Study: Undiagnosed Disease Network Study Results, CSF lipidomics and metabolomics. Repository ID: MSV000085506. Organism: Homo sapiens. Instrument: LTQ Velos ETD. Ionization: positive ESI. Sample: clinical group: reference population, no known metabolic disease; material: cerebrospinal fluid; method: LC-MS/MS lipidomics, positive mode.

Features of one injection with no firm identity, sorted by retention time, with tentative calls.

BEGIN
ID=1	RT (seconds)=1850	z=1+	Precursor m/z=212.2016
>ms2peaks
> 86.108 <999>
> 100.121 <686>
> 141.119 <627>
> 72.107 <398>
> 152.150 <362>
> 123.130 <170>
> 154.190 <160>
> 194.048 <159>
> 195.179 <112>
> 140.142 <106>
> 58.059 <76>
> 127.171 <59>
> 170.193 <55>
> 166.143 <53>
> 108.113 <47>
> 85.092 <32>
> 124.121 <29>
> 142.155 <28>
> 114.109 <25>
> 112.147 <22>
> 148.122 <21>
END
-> Tentative composition C13H26NO+.

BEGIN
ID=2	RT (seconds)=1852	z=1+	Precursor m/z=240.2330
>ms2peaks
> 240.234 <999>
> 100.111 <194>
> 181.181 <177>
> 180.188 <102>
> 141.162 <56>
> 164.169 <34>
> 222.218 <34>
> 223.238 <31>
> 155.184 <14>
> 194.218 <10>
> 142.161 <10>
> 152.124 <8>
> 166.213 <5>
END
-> Tentative composition C15H30NO+. A better scan would help confirm this.

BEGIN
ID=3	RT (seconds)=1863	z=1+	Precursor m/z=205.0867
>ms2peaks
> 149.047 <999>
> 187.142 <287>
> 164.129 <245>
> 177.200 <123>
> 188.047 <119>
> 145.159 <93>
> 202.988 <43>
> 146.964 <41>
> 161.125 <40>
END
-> Ion formula C12H13O3+; adduct and structure open. A better scan would help confirm this. Some main peaks are unassigned, so the spectrum may be mixed.

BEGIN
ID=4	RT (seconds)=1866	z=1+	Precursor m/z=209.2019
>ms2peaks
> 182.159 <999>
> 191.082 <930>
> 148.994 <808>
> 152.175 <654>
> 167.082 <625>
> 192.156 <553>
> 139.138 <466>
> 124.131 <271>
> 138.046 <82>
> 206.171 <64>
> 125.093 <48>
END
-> Reads as siloxane background ion. A better scan would help confirm this.

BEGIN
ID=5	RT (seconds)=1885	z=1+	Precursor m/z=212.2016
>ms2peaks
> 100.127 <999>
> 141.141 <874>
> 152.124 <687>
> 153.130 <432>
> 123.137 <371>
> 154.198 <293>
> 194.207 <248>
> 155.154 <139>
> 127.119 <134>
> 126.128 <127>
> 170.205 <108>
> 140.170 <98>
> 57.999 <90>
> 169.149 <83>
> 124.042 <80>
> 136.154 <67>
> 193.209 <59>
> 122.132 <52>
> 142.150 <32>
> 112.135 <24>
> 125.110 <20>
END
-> Tentative composition C13H26NO+. A better scan would help confirm this.

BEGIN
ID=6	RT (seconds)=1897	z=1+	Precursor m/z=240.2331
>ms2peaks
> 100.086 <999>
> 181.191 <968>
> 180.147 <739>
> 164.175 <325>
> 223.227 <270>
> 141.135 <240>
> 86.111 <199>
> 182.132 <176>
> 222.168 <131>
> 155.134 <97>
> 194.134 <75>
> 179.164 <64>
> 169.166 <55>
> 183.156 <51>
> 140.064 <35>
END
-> Tentative composition C15H30NO+. A better scan would help confirm this.

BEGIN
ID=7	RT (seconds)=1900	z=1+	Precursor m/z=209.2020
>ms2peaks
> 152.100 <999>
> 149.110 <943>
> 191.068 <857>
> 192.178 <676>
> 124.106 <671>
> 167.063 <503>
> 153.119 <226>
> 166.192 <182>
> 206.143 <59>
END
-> Tentative composition C13H25N2+. A better scan would help confirm this.

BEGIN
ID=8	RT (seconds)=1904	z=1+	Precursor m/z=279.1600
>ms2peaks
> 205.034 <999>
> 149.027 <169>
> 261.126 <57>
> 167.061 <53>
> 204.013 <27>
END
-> Ion formula C16H23O4+; adduct and structure open. A better scan would help confirm this. Some main peaks are unassigned, so the spectrum may be mixed.
